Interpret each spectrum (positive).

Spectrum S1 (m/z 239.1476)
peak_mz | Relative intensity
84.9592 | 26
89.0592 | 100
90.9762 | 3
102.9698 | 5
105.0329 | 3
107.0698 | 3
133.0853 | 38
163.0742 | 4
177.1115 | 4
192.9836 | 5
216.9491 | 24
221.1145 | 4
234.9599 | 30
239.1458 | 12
Likely pentaethylene glycol, OCCOCCOCCOCCOCCO (C10H22O6, [M+H]+). Class: Organooxygen compounds. tR 172 s.
Peak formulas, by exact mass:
- 89.0592 C4H9O2+ (piece *CCOCCO)
- 133.0853 C6H13O3+ (piece *CCOCCOCCO)
- 177.1115 C8H17O4+ (piece *CCOCCOCCOCCO)
- 239.1458 C10H23O6+ precursor
Ranked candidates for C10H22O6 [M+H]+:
- pentaethylene glycol, OCCOCCOCCOCCOCCO 74%
- other 26%

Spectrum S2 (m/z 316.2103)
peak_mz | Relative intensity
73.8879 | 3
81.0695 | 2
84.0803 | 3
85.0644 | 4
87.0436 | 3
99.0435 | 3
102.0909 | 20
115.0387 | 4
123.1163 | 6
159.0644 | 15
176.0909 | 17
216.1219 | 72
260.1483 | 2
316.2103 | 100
[M+H]+ of C16H29NO5; best candidate, uncertain: COC(=O)CCC(=O)OCCN1C(C)(C)CC(O)CC1(C)C. tR 173 s.
Peak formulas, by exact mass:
- 84.0803 C5H10N+
- 85.0644 C5H9O+
- 87.0436 C4H7O2+
- 102.0909 C5H12NO+
- 115.0387 C5H7O3+
- 123.1163 C9H15+ loss of C7H15NO5
- 159.0644 C7H11O4+ loss of C9H19NO
- 176.0909 C7H14NO4+ loss of C9H16O
- 216.1219 C10H18NO4+ loss of C6H12O
- 316.2103 C16H30NO5+ precursor
Ranked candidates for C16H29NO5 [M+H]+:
- COC(=O)CCC(=O)OCCN1C(C)(C)CC(O)CC1(C)C 65%
- C=C(CC(=O)OC)OOCCN1C(C)(C)CC(O)CC1(C)C 6%
- COC(=O)CCC(=O)OCCN1C(C)(C)CCC(O)C1(C)C 3%
- other 26%

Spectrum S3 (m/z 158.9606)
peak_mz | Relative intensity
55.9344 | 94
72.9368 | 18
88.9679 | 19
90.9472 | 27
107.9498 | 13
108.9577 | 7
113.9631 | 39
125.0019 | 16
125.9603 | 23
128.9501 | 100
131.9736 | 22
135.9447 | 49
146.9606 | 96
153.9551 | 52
Likely inorganic or metal-containing ion. tR 174 s.

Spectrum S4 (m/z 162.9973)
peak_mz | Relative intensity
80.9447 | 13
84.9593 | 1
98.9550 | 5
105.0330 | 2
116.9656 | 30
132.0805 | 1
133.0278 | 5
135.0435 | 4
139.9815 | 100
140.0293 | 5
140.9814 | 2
Likely inorganic or metal-containing ion. tR 175 s.

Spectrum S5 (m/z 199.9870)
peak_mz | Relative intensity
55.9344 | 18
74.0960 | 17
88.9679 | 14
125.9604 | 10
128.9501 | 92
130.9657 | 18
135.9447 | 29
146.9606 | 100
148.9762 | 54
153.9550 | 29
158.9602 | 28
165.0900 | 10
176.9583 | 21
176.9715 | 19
Likely inorganic or metal-containing ion. tR 176 s.

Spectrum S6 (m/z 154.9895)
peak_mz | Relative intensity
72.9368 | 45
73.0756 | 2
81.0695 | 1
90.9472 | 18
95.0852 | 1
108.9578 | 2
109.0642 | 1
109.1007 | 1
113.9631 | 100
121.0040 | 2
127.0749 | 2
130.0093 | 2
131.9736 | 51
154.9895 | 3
Likely inorganic or metal-containing ion. tR 177 s.

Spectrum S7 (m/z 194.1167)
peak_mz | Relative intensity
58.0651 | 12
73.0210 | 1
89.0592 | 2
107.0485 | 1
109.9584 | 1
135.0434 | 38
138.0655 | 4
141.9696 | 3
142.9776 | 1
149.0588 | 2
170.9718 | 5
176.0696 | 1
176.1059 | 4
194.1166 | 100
Ion C11H16NO2+, likely [M]+ of C11H16NO2; structure open. tR 177 s.
Peak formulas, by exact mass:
- 58.0651 C3H8N+ loss of C8H8O2
- 135.0434 C8H7O2+ loss of C3H9N
- 149.0588 C9H9O2+ loss of C2H7N
- 176.1059 C11H14NO+ loss of H2O
- 194.1166 C11H16NO2+ precursor
Ranked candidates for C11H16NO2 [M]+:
- (4-carboxyphenyl)methyl-trimethylazanium, C[N+](C)(C)Cc1ccc(C(=O)O)cc1 51%
- (3-carboxyphenyl)methyl-trimethylazanium, C[N+](C)(C)Cc1cccc(C(=O)O)c1 6%
- other 43%

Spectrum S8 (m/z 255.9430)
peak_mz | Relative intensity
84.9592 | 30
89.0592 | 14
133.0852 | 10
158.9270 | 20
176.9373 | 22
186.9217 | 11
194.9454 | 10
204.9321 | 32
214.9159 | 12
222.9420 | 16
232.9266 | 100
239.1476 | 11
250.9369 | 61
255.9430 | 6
Likely inorganic or metal-containing ion. tR 178 s.

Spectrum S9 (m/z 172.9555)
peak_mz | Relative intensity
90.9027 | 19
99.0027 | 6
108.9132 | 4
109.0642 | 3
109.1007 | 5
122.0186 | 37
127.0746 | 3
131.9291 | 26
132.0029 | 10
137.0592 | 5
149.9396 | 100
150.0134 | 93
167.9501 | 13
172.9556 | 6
Reads as iron adduct ion (FeC4H6N2Cl+). tR 179 s.

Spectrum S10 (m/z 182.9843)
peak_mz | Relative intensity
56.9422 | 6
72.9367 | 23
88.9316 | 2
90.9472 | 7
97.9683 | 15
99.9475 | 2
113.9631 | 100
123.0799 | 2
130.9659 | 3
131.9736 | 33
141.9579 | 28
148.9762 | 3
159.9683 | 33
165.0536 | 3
Likely inorganic or metal-containing ion. tR 179 s.

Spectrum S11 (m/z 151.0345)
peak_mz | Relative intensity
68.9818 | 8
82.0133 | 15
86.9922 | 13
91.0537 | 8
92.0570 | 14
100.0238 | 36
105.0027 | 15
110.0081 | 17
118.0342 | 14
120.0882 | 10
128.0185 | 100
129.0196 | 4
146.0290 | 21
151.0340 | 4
Reads as magnesium adduct ion (MgC5H7N2O2+). tR 180 s.

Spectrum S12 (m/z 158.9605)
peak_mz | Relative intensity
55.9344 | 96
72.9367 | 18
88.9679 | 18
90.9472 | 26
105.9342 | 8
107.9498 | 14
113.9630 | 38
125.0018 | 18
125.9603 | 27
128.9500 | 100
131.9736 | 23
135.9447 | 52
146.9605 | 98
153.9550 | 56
Likely inorganic or metal-containing ion. tR 181 s.

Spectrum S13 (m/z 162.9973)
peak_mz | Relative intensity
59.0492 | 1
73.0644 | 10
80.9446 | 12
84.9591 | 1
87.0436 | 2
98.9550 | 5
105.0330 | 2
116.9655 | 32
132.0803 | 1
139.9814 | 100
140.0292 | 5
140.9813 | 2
Likely inorganic or metal-containing ion. tR 182 s.

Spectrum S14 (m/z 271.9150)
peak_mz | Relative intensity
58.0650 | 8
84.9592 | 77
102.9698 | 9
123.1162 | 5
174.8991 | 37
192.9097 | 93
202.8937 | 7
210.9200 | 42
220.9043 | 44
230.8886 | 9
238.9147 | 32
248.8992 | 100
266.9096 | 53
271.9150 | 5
Likely inorganic or metal-containing ion. tR 182 s.

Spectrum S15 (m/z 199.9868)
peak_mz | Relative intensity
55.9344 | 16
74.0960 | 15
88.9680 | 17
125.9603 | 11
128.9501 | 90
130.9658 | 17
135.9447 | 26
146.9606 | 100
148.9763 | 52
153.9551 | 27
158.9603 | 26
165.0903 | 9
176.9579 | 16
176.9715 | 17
Likely inorganic or metal-containing ion. tR 183 s.

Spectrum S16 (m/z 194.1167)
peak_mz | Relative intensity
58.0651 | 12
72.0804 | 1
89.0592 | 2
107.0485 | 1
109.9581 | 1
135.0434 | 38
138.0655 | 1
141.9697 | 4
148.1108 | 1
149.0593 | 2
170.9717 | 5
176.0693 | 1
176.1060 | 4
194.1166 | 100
Ion C11H16NO2+, likely [M]+ of C11H16NO2; structure open. tR 184 s.
Peak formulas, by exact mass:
- 58.0651 C3H8N+ loss of C8H8O2
- 135.0434 C8H7O2+ loss of C3H9N
- 149.0593 C9H9O2+ loss of C2H7N
- 176.1060 C11H14NO+ loss of H2O
- 194.1166 C11H16NO2+ precursor
Ranked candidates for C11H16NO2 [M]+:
- (4-carboxyphenyl)methyl-trimethylazanium, C[N+](C)(C)Cc1ccc(C(=O)O)cc1 51%
- (3-carboxyphenyl)methyl-trimethylazanium, C[N+](C)(C)Cc1cccc(C(=O)O)c1 6%
- other 43%

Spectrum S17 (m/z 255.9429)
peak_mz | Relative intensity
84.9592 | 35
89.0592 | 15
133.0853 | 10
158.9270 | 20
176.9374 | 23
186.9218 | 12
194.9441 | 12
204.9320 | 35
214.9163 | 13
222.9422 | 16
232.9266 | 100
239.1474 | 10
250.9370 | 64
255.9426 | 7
Likely inorganic or metal-containing ion. tR 185 s.

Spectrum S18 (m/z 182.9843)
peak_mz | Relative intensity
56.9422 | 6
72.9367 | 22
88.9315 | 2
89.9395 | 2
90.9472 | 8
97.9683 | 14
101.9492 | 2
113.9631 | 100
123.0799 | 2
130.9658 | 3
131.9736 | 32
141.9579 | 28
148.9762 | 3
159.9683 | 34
Likely inorganic or metal-containing ion. tR 185 s.

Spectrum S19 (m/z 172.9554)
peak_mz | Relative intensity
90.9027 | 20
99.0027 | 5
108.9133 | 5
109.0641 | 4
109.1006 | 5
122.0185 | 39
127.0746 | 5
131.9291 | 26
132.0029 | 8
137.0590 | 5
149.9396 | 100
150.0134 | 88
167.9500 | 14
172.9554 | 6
Reads as iron adduct ion (FeC4H6N2Cl+). tR 186 s.

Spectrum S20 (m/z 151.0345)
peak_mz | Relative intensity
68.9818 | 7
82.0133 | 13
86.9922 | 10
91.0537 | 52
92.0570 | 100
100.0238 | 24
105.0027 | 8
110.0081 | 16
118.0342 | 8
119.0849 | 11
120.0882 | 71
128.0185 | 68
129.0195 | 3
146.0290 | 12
Reads as magnesium adduct ion (MgC5H7N2O2+). This scan alone may not settle the call. tR 186 s.

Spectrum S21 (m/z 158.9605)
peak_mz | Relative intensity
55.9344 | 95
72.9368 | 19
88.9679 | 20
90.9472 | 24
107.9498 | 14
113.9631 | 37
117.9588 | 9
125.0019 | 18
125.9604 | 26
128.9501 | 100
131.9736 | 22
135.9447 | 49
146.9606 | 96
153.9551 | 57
Likely inorganic or metal-containing ion. tR 187 s.

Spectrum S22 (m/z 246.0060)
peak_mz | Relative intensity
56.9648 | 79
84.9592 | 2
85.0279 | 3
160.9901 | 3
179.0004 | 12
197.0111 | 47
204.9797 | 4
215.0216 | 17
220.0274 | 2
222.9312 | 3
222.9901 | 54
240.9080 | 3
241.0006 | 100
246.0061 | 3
Reads as calcium adduct ion (CaC10H8NO4+). This scan alone may not settle the call. tR 188 s.

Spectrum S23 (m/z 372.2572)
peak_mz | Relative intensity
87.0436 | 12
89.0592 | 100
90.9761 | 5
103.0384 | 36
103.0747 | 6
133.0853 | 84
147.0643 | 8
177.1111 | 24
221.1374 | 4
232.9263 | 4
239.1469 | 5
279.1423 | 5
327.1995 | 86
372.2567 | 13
Ion C16H38NO8+, likely [M+NH4]+ of C16H34O8; structure open. tR 189 s.
Peak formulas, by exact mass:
- 87.0436 C4H7O2+
- 89.0592 C4H9O2+
- 103.0384 C4H7O3+
- 103.0747 C5H11O2+
- 133.0853 C6H13O3+
- 147.0643 C6H11O4+
- 177.1111 C8H17O4+ loss of C8H21NO4
- 239.1469 C10H23O6+ loss of C6H15NO2
- 327.1995 C14H31O8+ loss of C2H7N
- 372.2567 C16H38NO8+ precursor
Ranked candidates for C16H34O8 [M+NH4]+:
- CCOCCOCCOCCOCCOCCOCCOCCO 13%
- other 87%

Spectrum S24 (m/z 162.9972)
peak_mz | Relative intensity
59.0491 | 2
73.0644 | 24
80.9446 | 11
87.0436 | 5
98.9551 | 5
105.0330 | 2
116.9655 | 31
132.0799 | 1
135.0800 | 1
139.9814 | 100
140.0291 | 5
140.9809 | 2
Likely inorganic or metal-containing ion. tR 189 s.

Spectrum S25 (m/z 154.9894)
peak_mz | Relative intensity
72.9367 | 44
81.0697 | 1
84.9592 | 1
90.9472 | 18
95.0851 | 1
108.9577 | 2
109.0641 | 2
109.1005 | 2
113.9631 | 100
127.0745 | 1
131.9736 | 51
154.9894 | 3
Likely inorganic or metal-containing ion. tR 190 s.

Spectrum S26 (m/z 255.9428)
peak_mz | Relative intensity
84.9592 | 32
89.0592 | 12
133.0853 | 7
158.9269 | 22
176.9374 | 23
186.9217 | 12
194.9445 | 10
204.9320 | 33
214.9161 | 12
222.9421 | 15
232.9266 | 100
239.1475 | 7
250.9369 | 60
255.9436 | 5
Likely inorganic or metal-containing ion. tR 191 s.

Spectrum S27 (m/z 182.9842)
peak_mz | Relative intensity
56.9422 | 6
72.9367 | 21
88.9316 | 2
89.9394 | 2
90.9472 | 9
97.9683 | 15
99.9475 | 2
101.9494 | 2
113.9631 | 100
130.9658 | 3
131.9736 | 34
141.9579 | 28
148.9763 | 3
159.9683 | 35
Likely inorganic or metal-containing ion. tR 191 s.

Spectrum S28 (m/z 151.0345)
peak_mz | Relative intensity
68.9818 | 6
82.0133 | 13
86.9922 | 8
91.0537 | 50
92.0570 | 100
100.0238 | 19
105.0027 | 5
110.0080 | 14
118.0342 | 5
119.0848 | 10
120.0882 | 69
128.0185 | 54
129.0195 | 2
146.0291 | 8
Reads as magnesium adduct ion (MgC5H7N2O2+). This scan alone may not settle the call. tR 193 s.

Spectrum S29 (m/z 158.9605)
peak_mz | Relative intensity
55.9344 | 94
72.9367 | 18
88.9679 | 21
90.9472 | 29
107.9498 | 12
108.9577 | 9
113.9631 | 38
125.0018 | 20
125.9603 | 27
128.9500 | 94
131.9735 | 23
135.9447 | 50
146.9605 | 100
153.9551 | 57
Likely inorganic or metal-containing ion. tR 193 s.

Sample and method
Run details: run type: blank; method: laboratory 30
Title: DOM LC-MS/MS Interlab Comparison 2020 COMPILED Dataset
